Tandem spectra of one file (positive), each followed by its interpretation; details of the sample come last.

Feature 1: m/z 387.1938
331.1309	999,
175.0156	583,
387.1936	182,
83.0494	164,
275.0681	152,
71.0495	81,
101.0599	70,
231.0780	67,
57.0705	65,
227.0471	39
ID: Tentative composition C21H27N2O5+. RT 611 s.

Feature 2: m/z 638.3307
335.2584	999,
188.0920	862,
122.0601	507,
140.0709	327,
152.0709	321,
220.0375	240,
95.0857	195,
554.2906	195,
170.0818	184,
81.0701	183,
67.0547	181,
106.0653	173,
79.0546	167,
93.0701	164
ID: Tentatively Hexosyl LPE 18:3, CCC=CCC=CCC=CCCCCCCCC(=O)OC(CO)COP(=O)(O)OCCNC1OC(CO)C(O)C(O)C1O or a related isomer (C29H52NO12P, [M+H]+). RT 617 s.
Peak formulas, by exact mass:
- 335.2584 C21H35O3+
- 220.0375 C7H11NO5P+
- 188.0920 C8H14NO4+
- 170.0818 C8H12NO3+
- 152.0709 C8H10NO2+
- 140.0709 C7H10NO2+
- 122.0601 C7H8NO+
- 106.0653 C7H8N+
- 95.0857 C7H11+
- 93.0701 C7H9+
- 81.0701 C6H9+
- 79.0546 C6H7+
- 67.0547 C5H7+

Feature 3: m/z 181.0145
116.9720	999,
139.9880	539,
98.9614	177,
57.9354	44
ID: Reads as inorganic or metal-containing ion. RT 620 s.

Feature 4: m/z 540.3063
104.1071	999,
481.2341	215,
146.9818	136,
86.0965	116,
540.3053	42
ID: C26H48NNaO7P+; most likely C26H48NO7P as [M+Na]+. No structure assigned. RT 630 s.
Peak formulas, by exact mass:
- 540.3053 precursor
- 481.2341 C23H39NaO7P+ (loss of C3H9N)
- 146.9818 C2H5NaO4P+
- 104.1071 C5H14NO+
- 86.0965 C5H12N+

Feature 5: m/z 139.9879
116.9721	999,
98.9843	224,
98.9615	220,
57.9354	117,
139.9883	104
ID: Reads as inorganic or metal-containing ion. RT 632 s.

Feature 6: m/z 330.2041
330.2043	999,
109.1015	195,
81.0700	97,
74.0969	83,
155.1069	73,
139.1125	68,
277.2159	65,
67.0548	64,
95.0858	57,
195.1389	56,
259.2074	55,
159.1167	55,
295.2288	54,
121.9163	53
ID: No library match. Formula: undetermined. Small ions: 159.1167 C12H15+, 155.1069 C9H15O2+, 109.1015 C8H13+, 95.0858 C7H11+, 81.0700 C6H9+, 74.0969 C4H12N+, 67.0548 C5H7+. RT 632 s.

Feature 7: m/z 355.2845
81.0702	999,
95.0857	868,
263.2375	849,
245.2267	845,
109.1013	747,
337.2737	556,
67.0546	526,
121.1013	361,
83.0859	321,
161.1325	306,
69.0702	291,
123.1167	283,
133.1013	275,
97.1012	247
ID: C21H39O4+; most likely C21H38O4 as [M+H]+. No structure assigned. RT 634 s.
Peak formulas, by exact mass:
- 337.2737 C21H37O3+ (loss of H2O)
- 263.2375 C18H31O+ (loss of C3H8O3)
- 245.2267 C18H29+ (loss of C3H10O4)
- 161.1325 C12H17+ (loss of C9H22O4)
- 133.1013 C10H13+
- 123.1167 C9H15+
- 121.1013 C9H13+
- 109.1013 C8H13+
- 97.1012 C7H13+
- 95.0857 C7H11+
- 83.0859 C6H11+
- 81.0702 C6H9+
- 69.0702 C5H9+
- 67.0546 C5H7+

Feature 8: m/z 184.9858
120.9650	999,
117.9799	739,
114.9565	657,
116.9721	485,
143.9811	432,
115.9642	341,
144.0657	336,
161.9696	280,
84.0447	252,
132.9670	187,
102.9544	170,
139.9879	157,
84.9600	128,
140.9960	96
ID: Reads as inorganic or metal-containing ion. RT 636 s.

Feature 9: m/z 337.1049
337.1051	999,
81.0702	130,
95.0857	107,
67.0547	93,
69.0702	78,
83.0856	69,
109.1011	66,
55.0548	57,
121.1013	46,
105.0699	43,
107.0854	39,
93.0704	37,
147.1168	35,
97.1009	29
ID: C18H18NaO5+; most likely C18H18O5 as [M+Na]+. No structure assigned. RT 638 s.
Peak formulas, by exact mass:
- 337.1051 precursor
- 147.1168 C11H15+ (loss of C7H3NaO5)
- 121.1013 C9H13+
- 109.1011 C8H13+
- 107.0854 C8H11+
- 105.0699 C8H9+
- 97.1009 C7H13+
- 95.0857 C7H11+
- 93.0704 C7H9+
- 83.0856 C6H11+
- 81.0702 C6H9+
- 69.0702 C5H9+
- 67.0547 C5H7+
- 55.0548 C4H7+

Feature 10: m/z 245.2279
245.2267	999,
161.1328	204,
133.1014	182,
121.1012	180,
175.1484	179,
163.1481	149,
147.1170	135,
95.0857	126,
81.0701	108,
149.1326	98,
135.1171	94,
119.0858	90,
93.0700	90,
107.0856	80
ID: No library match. Formula: undetermined. Small ions: 163.1481 C12H19+, 161.1328 C12H17+, 149.1326 C11H17+, 147.1170 C11H15+, 135.1171 C10H15+, 133.1014 C10H13+, 121.1012 C9H13+, 119.0858 C9H11+, 107.0856 C8H11+, 95.0857 C7H11+, 93.0700 C7H9+, 81.0701 C6H9+. RT 640 s.

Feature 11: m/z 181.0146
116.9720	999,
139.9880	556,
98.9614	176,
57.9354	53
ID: Reads as inorganic or metal-containing ion. RT 642 s.

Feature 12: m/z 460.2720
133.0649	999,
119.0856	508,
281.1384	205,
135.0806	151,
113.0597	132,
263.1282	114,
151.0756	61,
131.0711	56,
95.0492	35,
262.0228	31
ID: Tentative composition C26H38NO6+. RT 644 s.
Peak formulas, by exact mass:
- 281.1384 C15H21O5+ (loss of C11H17NO)
- 263.1282 C15H19O4+ (loss of C11H19NO2)
- 151.0756 C9H11O2+
- 135.0806 C9H11O+
- 133.0649 C9H9O+
- 131.0711 C6H11O3+
- 119.0856 C9H11+
- 113.0597 C6H9O2+

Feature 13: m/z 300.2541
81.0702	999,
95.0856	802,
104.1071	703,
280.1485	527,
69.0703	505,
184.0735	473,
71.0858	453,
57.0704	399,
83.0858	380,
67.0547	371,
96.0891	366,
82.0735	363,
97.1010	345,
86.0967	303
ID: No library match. Ranked ion formulas (unconfirmed): C17H34NO3+ 0.49. Small ions: 104.1071 C5H14NO+, 97.1010 C7H13+, 95.0856 C7H11+, 86.0967 C5H12N+, 83.0858 C6H11+, 81.0702 C6H9+, 71.0858 C5H11+, 69.0703 C5H9+, 67.0547 C5H7+, 57.0704 C4H9+. Commonly read as 104.1071 (choline), though other structures fit. RT 646 s.

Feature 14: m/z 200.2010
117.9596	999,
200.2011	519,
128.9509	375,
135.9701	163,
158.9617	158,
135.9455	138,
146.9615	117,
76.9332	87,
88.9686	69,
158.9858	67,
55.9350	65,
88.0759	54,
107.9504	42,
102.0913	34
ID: The ion is C12H26NO+. Much of the strong signal is not assigned to this ion. RT 648 s.

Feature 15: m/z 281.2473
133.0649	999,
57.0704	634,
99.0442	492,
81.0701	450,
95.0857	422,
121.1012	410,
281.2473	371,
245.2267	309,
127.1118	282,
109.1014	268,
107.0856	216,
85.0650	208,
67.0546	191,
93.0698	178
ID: The ion is C18H33O2+. RT 650 s.
Peak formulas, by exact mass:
- 281.2473 precursor
- 245.2267 C18H29+ (loss of 2 H2O)
- 127.1118 C8H15O+ (loss of C10H18O)
- 121.1012 C9H13+ (loss of C9H20O2)
- 109.1014 C8H13+ (loss of C10H20O2)
- 107.0856 C8H11+ (loss of C10H22O2)
- 99.0442 C5H7O2+ (loss of C13H26)
- 95.0857 C7H11+ (loss of C11H22O2)
- 93.0698 C7H9+ (loss of C11H24O2)
- 85.0650 C5H9O+ (loss of C13H24O)
- 81.0701 C6H9+
- 67.0546 C5H7+
- 57.0704 C4H9+

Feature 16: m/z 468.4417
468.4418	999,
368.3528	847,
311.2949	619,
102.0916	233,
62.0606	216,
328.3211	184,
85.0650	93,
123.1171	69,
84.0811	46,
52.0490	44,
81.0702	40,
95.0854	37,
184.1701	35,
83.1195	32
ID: [M+H]+ of C29H57NO3; probably CCCCCCCCCCCCCCCCCC(=O)OCCN1C(C)(C)CC(O)CC1(C)C or a near isomer. RT 655 s.
Peak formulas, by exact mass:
- 468.4418 precursor
- 368.3528 C23H46NO2+ (loss of C6H12O)
- 328.3211 C20H42NO2+ (loss of C9H16O)
- 311.2949 C20H39O2+ (loss of C9H19NO)
- 184.1701 C11H22NO+
- 123.1171 C9H15+
- 102.0916 C5H12NO+
- 95.0854 C7H11+
- 85.0650 C5H9O+
- 84.0811 C5H10N+
- 81.0702 C6H9+
- 62.0606 C2H8NO+
Ranked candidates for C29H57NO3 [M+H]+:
- CCCCCCCCCCCCCCCCCC(=O)OCCN1C(C)(C)CC(O)CC1(C)C, p=0.72
- something else, p=0.28

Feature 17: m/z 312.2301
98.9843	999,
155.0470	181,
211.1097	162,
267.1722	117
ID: C14H35NO4P+; most likely C14H31O4P as [M+NH4]+. No structure assigned. Class: Organic phosphoric acids and derivatives. RT 656 s.
Peak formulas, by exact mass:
- 267.1722 C12H28O4P+ (loss of C2H7N)
- 211.1097 C8H20O4P+ (loss of C6H15N)
- 155.0470 C4H12O4P+ (loss of C10H23N)
- 98.9843 H4O4P+
Ranked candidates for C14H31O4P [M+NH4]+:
- dibutyl hexyl phosphate, CCCCCCOP(=O)(OCCCC)OCCCC, p=0.11
- butyl ethyl octyl phosphate, CCCCCCCCOP(=O)(OCC)OCCCC, p=0.04
- something else, p=0.85

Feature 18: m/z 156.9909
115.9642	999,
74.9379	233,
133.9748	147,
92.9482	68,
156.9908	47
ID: Reads as inorganic or metal-containing ion. RT 657 s.

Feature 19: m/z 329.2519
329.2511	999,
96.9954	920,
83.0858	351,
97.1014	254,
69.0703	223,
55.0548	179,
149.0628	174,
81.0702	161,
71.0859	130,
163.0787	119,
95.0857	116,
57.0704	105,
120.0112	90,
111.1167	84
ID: C18H34NO4+; most likely C18H30O4 as [M+NH4]+. No structure assigned. What was isolated is the M+1 isotope of that ion. RT 659 s.

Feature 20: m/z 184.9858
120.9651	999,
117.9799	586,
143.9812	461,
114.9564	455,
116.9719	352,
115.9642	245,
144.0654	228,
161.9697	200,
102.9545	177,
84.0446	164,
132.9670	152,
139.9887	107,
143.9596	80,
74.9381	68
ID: Reads as inorganic or metal-containing ion. RT 659 s.

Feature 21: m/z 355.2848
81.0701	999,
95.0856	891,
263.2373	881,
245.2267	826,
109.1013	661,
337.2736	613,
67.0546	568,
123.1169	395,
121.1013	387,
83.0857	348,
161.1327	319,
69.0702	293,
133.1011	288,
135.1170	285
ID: C21H39O4+; most likely C21H38O4 as [M+H]+. No structure assigned. RT 660 s.
Peak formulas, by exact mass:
- 337.2736 C21H37O3+ (loss of H2O)
- 263.2373 C18H31O+ (loss of C3H8O3)
- 245.2267 C18H29+ (loss of C3H10O4)
- 161.1327 C12H17+ (loss of C9H22O4)
- 135.1170 C10H15+
- 133.1011 C10H13+
- 123.1169 C9H15+
- 121.1013 C9H13+
- 109.1013 C8H13+
- 95.0856 C7H11+
- 83.0857 C6H11+
- 81.0701 C6H9+
- 69.0702 C5H9+
- 67.0546 C5H7+

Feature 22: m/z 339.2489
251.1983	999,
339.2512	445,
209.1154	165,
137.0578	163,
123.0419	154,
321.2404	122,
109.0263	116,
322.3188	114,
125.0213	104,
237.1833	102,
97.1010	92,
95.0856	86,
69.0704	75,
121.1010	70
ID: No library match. Formula: undetermined. Small ions: 121.1010 C9H13+, 97.1010 C7H13+, 95.0856 C7H11+, 69.0704 C5H9+. RT 661 s.

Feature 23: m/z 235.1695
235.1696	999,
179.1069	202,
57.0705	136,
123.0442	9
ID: [M+H]+ of C15H22O2, probably 3,5-Ditert-butyl-4-hydroxybenzaldehyde, CC(C)(C)c1cc(C=O)cc(C(C)(C)C)c1O. RT 662 s.
Peak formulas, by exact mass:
- 235.1696 precursor
- 179.1069 C11H15O2+ (loss of C4H8)
- 123.0442 C7H7O2+ (loss of C8H16)
- 57.0705 C4H9+ (loss of C11H14O2)
Ranked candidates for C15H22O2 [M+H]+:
- 3,5-Ditert-butyl-4-hydroxybenzaldehyde, CC(C)(C)c1cc(C=O)cc(C(C)(C)C)c1O, p=0.88
- 3,5-Di-tert-butylsalicylaldehyde, CC(C)(C)c1cc(C=O)c(O)c(C(C)(C)C)c1, p=0.06
- something else, p=0.06

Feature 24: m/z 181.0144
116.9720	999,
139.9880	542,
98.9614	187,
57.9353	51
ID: Reads as inorganic or metal-containing ion. RT 664 s.

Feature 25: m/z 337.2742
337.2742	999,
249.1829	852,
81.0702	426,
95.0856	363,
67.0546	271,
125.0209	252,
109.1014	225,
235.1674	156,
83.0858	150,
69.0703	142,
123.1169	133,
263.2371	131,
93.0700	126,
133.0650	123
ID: The ion is C21H37O3+. RT 665 s.
Peak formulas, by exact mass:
- 337.2742 precursor
- 263.2371 C18H31O+ (loss of C3H6O2)
- 133.0650 C9H9O+
- 123.1169 C9H15+
- 109.1014 C8H13+
- 95.0856 C7H11+
- 93.0700 C7H9+
- 83.0858 C6H11+
- 81.0702 C6H9+
- 69.0703 C5H9+
- 67.0546 C5H7+

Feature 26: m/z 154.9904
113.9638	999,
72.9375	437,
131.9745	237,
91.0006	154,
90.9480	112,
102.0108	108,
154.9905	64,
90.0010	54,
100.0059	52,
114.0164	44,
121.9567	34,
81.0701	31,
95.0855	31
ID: Likely iron adduct ion: FeC4H7N2O+. RT 666 s.

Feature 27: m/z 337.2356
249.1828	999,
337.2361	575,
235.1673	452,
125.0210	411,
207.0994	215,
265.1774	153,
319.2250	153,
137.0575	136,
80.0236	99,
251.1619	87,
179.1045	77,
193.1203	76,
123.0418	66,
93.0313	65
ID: Tentative composition C18H34NaO4+. This scan alone may not settle the call. RT 667 s.
Peak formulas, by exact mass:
- 337.2361 precursor
- 319.2250 C18H32NaO3+ (loss of H2O)
- 265.1774 C14H26NaO3+ (loss of C4H8O)
- 251.1619 C13H24NaO3+ (loss of C5H10O)
- 249.1828 C14H26NaO2+ (loss of C4H8O2)
- 235.1673 C13H24NaO2+ (loss of C5H10O2)
- 207.0994 C10H16NaO3+ (loss of C8H18O)
- 193.1203 C10H18NaO2+ (loss of C8H16O2)
- 179.1045 C9H16NaO2+ (loss of C9H18O2)
- 137.0575 C6H10NaO2+
- 125.0210 C4H6NaO3+
- 123.0418 C5H8NaO2+
- 93.0313 C4H6NaO+

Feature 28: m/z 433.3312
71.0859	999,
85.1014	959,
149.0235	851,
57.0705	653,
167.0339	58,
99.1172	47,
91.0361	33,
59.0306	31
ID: C27H45O4+; most likely C27H44O4 as [M+H]+. No structure assigned. RT 667 s.
Peak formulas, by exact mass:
- 167.0339 C8H7O4+
- 149.0235 C8H5O3+
- 99.1172 C7H15+
- 85.1014 C6H13+
- 71.0859 C5H11+
- 57.0705 C4H9+
Ranked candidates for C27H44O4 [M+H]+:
- CC(C)CCCCCCCOC(=O)c1ccccc1C(=O)OCCCCCCC(C)C, p=0.14
- 2-O-decyl 1-O-nonyl benzene-1,2-dicarboxylate, CCCCCCCCCCOC(=O)c1ccccc1C(=O)OCCCCCCCCC, p=0.09
- something else, p=0.77

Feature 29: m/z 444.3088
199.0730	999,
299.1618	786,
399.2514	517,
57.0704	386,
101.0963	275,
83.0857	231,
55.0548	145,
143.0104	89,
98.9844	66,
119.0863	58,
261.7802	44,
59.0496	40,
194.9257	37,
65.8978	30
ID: C20H47NO7P+; most likely C20H43O7P as [M+NH4]+. No structure assigned. Class: Organic phosphoric acids and derivatives. RT 669 s.
Peak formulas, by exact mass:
- 399.2514 C18H40O7P+ (loss of C2H7N)
- 299.1618 C12H28O6P+ (loss of C8H19NO)
- 199.0730 C6H16O5P+
- 143.0104 C2H8O5P+
- 119.0863 C9H11+
- 101.0963 C6H13O+
- 98.9844 H4O4P+
- 83.0857 C6H11+
- 57.0704 C4H9+
- 55.0548 C4H7+

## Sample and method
Mass spectrometer: Q Exactive
Sample: material: Ketchup; extract: methanol-water 1:1; method: reverse phase C18, positive ESI, Q Exactive
Title: Burger ingredients common human diet
